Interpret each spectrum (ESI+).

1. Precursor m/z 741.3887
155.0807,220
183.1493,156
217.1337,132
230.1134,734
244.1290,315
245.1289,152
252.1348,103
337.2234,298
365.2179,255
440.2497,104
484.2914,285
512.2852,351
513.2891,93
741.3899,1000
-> Tentatively CCC(C)C(NC(=O)C1CCCN1C(=O)CNC(=O)C1CCCN1C(=O)C(N)Cc1ccccc1)C(=O)N1CCCC1C(=O)NC(CC(N)=O)C(=O)O or a related isomer (C36H52N8O9, [M+H]+). Confidence 0.51. Observed at 5.0 min.
Annotated peaks: m/z 741.3899 C36H53N8O9+ precursor | m/z 217.1337 C13H17N2O+ | m/z 183.1493 C10H19N2O+ | m/z 155.0807 C7H11N2O2+
Chance of each structure for C36H52N8O9 [M+H]+: CCC(C)C(NC(=O)C1CCCN1C(=O)CNC(=O)C1CCCN1C(=O)C(N)Cc1ccccc1)C(=O)N1CCCC1C(=O)NC(CC(N)=O)C(=O)O, p=0.15 | other, p=0.85

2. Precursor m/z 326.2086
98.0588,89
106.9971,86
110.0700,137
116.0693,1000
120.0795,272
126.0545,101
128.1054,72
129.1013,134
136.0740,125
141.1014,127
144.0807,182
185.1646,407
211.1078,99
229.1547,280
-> Ion formula probably C21H28NO2+. Confidence 0.51. Observed at 5.0 min.
Annotated peaks: m/z 229.1547 C16H21O+ (loss of C5H7NO) | m/z 211.1078 C15H15O+ | m/z 144.0807 C10H10N+ | m/z 136.0740 C8H10NO+ | m/z 128.1054 C7H14NO+ | m/z 126.0545 C6H8NO2+ | m/z 116.0693 C5H10NO2+ | m/z 98.0588 C5H8NO+

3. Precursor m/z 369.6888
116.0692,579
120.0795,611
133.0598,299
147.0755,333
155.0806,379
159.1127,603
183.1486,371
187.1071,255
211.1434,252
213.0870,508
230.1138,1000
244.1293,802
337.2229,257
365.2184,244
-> Low-mass fragments fit 116.0692 C5H10NO2+. Observed at 5.0 min.

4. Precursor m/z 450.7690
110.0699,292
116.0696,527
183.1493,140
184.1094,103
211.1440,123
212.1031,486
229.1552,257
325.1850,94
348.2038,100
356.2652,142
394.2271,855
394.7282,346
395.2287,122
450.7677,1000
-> Low-mass fragments fit 116.0696 C5H10NO2+. Observed at 5.0 min.

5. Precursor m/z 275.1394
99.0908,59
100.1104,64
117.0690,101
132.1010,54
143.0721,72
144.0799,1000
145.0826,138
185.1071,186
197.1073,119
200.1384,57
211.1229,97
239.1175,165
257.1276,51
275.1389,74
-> Ion formula probably C15H19N2O3+. Likely class: Indoles and derivatives. Confidence 0.59. Observed at 5.1 min.
Annotated peaks: m/z 275.1389 C15H19N2O3+ precursor | m/z 257.1276 C15H17N2O2+ (loss of H2O) | m/z 239.1175 C15H15N2O+ (loss of 2 H2O) | m/z 211.1229 C14H15N2+ (loss of CH2O2 + H2O) | m/z 197.1073 C13H13N2+ (loss of C2H6O3) | m/z 185.1071 C12H13N2+ (loss of C3H6O3) | m/z 144.0799 C10H10N+ | m/z 132.1010 C6H14NO2+ | m/z 117.0690 C9H9+ | m/z 100.1104 C6H14N+ | m/z 99.0908 C5H11N2+

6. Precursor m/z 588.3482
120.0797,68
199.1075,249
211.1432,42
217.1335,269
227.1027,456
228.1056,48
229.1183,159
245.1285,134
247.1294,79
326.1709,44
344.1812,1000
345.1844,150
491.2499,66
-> Ion formula probably C29H46N7O6+. This scan alone may not settle the call. Confidence 0.69. Observed at 5.1 min.
Annotated peaks: m/z 217.1335 C13H17N2O+ | m/z 211.1432 C11H19N2O2+ | m/z 199.1075 C9H15N2O3+

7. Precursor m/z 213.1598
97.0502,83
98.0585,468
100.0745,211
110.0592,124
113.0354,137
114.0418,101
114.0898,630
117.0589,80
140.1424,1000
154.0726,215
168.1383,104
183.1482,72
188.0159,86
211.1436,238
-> Ion formula probably C11H21N2O2+. Confidence 0.51. Observed at 5.1 min.
Annotated peaks: m/z 183.1482 C10H19N2O+ (loss of CH2O) | m/z 168.1383 C10H18NO+ (loss of CH3NO) | m/z 140.1424 C9H18N+ (loss of C2H3NO2) | m/z 114.0898 C6H12NO+ (loss of C5H9NO) | m/z 113.0354 C4H5N2O2+ | m/z 110.0592 C6H8NO+ | m/z 100.0745 C5H10NO+ | m/z 98.0585 C5H8NO+

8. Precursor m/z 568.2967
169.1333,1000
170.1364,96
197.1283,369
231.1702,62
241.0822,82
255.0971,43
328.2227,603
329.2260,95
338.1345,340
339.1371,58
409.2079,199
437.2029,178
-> Likely formula C26H41N5O9 ([M+H]+, ion C26H42N5O9+). Likely class: Polypeptides. Confidence 0.80. Observed at 5.2 min.
Annotated peaks: m/z 338.1345 C15H20N3O6+ | m/z 197.1283 C10H17N2O2+ | m/z 169.1333 C9H17N2O+

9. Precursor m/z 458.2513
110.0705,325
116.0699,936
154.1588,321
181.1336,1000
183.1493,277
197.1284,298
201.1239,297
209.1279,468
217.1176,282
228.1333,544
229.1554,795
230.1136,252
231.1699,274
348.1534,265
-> Ion formula probably C22H32N7O4+. This scan alone may not settle the call. Confidence 0.65. Observed at 5.2 min.
Annotated peaks: m/z 228.1333 C10H18N3O3+ | m/z 209.1279 C11H17N2O2+ | m/z 197.1284 C10H17N2O2+ | m/z 183.1493 C10H19N2O+ | m/z 181.1336 C10H17N2O+ | m/z 154.1588 C10H20N+ | m/z 116.0699 C5H10NO2+ | m/z 110.0705 C5H8N3+

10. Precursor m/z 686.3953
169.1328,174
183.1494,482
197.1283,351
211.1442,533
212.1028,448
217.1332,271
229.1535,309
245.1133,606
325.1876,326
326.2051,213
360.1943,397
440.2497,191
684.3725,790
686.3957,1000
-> Ion formula C33H52N9O7+; adduct and structure open. Likely class: Polypeptides. This scan alone may not settle the call. Confidence 0.92. Observed at 5.2 min.
Annotated peaks: m/z 686.3957 C33H52N9O7+ precursor | m/z 229.1535 C11H21N2O3+ | m/z 217.1332 C13H17N2O+ | m/z 197.1283 C10H17N2O2+ | m/z 183.1494 C10H19N2O+ | m/z 169.1328 C9H17N2O+

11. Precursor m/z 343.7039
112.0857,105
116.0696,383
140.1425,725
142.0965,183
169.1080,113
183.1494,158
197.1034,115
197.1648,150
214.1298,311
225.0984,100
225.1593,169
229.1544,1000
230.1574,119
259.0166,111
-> Low-mass fragments fit 140.1425 C9H18N+, 116.0696 C5H10NO2+. Observed at 5.2 min.

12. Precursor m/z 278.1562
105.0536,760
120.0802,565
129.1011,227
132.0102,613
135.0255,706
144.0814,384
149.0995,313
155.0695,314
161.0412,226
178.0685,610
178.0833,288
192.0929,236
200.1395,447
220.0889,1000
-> Unassigned. Observed at 5.2 min.

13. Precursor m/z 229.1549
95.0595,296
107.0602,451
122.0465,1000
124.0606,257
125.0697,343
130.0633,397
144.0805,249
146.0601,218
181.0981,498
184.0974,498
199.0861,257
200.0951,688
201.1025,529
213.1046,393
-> Precursor loses C2H7N to 184.0974. Observed at 5.2 min.

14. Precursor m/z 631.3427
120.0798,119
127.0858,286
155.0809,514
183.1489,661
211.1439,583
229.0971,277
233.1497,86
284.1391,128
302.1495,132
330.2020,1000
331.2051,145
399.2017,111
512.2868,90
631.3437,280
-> Likely formula C31H46N6O8 ([M+H]+, ion C31H47N6O8+). Likely class: Polypeptides. This scan alone may not settle the call. Confidence 0.87. Observed at 5.3 min.
Annotated peaks: m/z 631.3437 C31H47N6O8+ precursor | m/z 211.1439 C11H19N2O2+ | m/z 183.1489 C10H19N2O+ | m/z 155.0809 C7H11N2O2+ | m/z 127.0858 C6H11N2O+

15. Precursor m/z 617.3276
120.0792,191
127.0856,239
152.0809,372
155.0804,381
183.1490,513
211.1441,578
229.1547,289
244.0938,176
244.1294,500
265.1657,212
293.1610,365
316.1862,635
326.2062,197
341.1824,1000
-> Likely formula C30H44N6O8 ([M+H]+, ion C30H45N6O8+). Likely class: Polypeptides. This scan alone may not settle the call. Confidence 0.84. Observed at 5.3 min.
Annotated peaks: m/z 244.0938 C14H14NO3+ | m/z 183.1490 C10H19N2O+ | m/z 155.0804 C7H11N2O2+ | m/z 152.0809 C7H10N3O+ | m/z 127.0856 C6H11N2O+

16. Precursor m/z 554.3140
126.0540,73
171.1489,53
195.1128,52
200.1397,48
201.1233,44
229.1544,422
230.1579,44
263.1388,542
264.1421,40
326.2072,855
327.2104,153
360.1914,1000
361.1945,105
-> Likely formula C26H43N5O8 ([M+H]+, ion C26H44N5O8+). Likely class: Polypeptides. This scan alone may not settle the call. Confidence 0.86. Observed at 5.3 min.
Annotated peaks: m/z 201.1233 C9H17N2O3+ | m/z 195.1128 C10H15N2O2+ | m/z 171.1489 C9H19N2O+ | m/z 126.0540 C6H8NO2+
Chance of each structure for C26H43N5O8 [M+H]+: CCC(C)C(NC(=O)C1CCCN1C(=O)C1CCCN1C(=O)C(NC(=O)C(N)CC(=O)O)C(C)CC)C(=O)O (in silico), p=0.07 | CCC(C)C(NC(=O)C(N)CC(=O)O)C(=O)N1CCCC1C(=O)N1CCCC1C(=O)NC(CC(C)C)C(=O)O (in silico), p=0.03 | other, p=0.90

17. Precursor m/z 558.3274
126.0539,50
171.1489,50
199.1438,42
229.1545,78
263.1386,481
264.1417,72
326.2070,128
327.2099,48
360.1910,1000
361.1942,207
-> Tentatively CC(C)C(N)C(=O)NC(C(=O)N1CCCC1C(=O)N1CCCC1C(=O)NC(Cc1ccccc1)C(=O)O)C(C)C or a related isomer (C29H43N5O6, [M+H]+). Likely class: Polypeptides. Confidence 0.69. Observed at 5.3 min.
Annotated peaks: m/z 360.1910 C19H26N3O4+ | m/z 199.1438 C10H19N2O2+ | m/z 171.1489 C9H19N2O+ | m/z 126.0539 C6H8NO2+
Chance of each structure for C29H43N5O6 [M+H]+: CC(C)C(N)C(=O)NC(C(=O)N1CCCC1C(=O)N1CCCC1C(=O)NC(Cc1ccccc1)C(=O)O)C(C)C, p=0.69 | other, p=0.31

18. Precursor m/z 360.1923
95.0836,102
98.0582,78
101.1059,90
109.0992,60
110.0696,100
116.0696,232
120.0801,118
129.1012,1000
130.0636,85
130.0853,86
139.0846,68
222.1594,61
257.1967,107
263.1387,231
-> Low-mass fragments fit 116.0696 C5H10NO2+, 101.1059 C5H13N2+. Tentative formulas, best first: C16H30N3O4S+, score 0.12. Observed at 5.3 min.

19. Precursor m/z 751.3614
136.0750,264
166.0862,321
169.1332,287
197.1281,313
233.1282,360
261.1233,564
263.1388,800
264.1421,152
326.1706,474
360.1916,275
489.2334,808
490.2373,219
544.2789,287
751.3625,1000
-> [M+H]+ of C38H50N6O10; probably CC(C)C(NC(=O)C1CCCN1C(=O)C(N)Cc1ccc(O)cc1)C(=O)NC(CCC(=O)O)C(=O)N1CCCC1C(=O)NC(Cc1ccccc1)C(=O)O or a near isomer. Likely class: Carboxylic acids and derivatives. Confidence 0.77. Observed at 5.3 min.
Annotated peaks: m/z 751.3625 C38H51N6O10+ precursor | m/z 197.1281 C10H17N2O2+ | m/z 169.1332 C9H17N2O+ | m/z 166.0862 C9H12NO2+ | m/z 136.0750 C8H10NO+
Chance of each structure for C38H50N6O10 [M+H]+: CC(C)C(NC(=O)C1CCCN1C(=O)C(N)Cc1ccc(O)cc1)C(=O)NC(CCC(=O)O)C(=O)N1CCCC1C(=O)NC(Cc1ccccc1)C(=O)O, p=0.77 | other, p=0.23

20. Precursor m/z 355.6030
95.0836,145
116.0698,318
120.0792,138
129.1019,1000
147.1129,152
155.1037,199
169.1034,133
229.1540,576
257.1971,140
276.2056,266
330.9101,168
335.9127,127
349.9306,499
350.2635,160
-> Low-mass fragments fit 116.0698 C5H10NO2+. Observed at 5.4 min.

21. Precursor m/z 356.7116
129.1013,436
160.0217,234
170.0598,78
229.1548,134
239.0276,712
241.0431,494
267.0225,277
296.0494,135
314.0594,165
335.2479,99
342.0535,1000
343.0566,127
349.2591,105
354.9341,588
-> Unknown. Observed at 5.5 min.

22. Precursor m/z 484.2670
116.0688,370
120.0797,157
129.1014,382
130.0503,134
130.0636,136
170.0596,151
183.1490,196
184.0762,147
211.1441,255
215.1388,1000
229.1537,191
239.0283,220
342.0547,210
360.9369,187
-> Low-mass fragments fit 116.0688 C5H10NO2+. Observed at 5.5 min.

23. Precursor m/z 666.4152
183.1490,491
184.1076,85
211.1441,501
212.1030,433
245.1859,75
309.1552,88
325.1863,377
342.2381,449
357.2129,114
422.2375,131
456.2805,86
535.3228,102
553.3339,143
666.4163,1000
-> Likely formula C32H55N7O8 ([M+H]+, ion C32H56N7O8+). This scan alone may not settle the call. Confidence 0.75. Observed at 5.5 min.
Annotated peaks: m/z 666.4163 C32H56N7O8+ precursor | m/z 184.1076 C8H14N3O2+ | m/z 183.1490 C10H19N2O+

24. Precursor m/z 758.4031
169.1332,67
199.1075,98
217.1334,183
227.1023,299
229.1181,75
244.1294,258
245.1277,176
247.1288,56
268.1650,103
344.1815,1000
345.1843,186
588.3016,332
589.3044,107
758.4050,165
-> Likely formula C37H55N7O10 ([M+H]+, ion C37H56N7O10+). Likely class: Carboxylic acids and derivatives. Confidence 0.86. Observed at 5.5 min.
Annotated peaks: m/z 217.1334 C13H17N2O+ | m/z 199.1075 C9H15N2O3+ | m/z 169.1332 C9H17N2O+
Chance of each structure for C37H55N7O10 [M+H]+: CC(NC(=O)C(N)C(C)C)C(=O)N1CCCC1C(=O)NC(Cc1ccccc1)C(=O)N1CCCC1C(=O)NC(CCC(=O)O)C(=O)NC(C(=O)O)C(C)C (in silico), p=0.22 | other, p=0.78

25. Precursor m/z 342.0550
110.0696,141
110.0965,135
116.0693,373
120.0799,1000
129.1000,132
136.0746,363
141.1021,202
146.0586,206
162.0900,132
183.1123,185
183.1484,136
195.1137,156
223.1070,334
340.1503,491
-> Ion formula probably C16H12N3O4S+. This scan alone may not settle the call. Observed at 5.5 min.

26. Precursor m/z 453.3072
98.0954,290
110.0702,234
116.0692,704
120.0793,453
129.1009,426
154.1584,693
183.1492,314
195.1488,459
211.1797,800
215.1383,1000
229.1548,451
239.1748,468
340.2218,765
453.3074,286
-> Ion formula probably C23H41N4O5+. This scan alone may not settle the call. Confidence 0.76. Observed at 5.6 min.
Annotated peaks: m/z 453.3074 C23H41N4O5+ precursor | m/z 215.1383 C10H19N2O3+ | m/z 211.1797 C12H23N2O+ | m/z 195.1488 C11H19N2O+ | m/z 183.1492 C10H19N2O+ | m/z 154.1584 C10H20N+ | m/z 116.0692 C5H10NO2+ | m/z 110.0702 C5H8N3+ | m/z 98.0954 C6H12N+

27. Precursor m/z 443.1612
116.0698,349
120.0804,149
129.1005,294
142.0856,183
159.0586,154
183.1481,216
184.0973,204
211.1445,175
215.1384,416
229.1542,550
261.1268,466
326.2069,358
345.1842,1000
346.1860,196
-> Likely formula C16H31N2O8PS ([M+H]+, ion C16H32N2O8PS+). Likely class: Carboxylic acids and derivatives. This scan alone may not settle the call. Confidence 0.83. Observed at 5.6 min.
Annotated peaks: m/z 345.1842 C16H29N2O4S+ (loss of H3PO4) | m/z 261.1268 C11H21N2O3S+ | m/z 215.1384 C10H19N2O3+ | m/z 183.1481 C10H19N2O+ | m/z 159.0586 C6H11N2OS+ | m/z 142.0856 C7H12NO2+ | m/z 116.0698 C5H10NO2+
Chance of each structure for C16H31N2O8PS [M+H]+: CCCCC(=O)SCCNC(=O)CCNC(=O)C(O)C(C)(C)COP(=O)(O)O (in silico), p=0.10 | CC(C)CC(=O)SCCNC(=O)CCNC(=O)C(O)C(C)(C)COP(=O)(O)O (in silico), p=0.04 | other, p=0.86

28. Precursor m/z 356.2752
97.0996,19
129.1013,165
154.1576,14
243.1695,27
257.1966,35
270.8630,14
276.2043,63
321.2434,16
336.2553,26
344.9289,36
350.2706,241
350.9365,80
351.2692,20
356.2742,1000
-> Low-mass fragments fit 154.1576 C10H20N+, 97.0996 C7H13+. Observed at 5.7 min.

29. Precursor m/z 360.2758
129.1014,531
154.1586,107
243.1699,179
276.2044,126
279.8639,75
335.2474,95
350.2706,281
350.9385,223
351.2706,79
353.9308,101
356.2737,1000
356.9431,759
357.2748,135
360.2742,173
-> Low-mass fragments fit 154.1586 C10H20N+. Observed at 5.7 min.

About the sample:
Organism or sample type: Photorhabdus or Xenorhabdus
Acquired on: impact
Preparation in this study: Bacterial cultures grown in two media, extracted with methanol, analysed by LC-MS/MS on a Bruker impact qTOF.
Sample: material: bacterial culture extract; method: Bruker impact qTOF LC-MS/MS; extract: methanol
Data set: PhotoXeno Thai screen
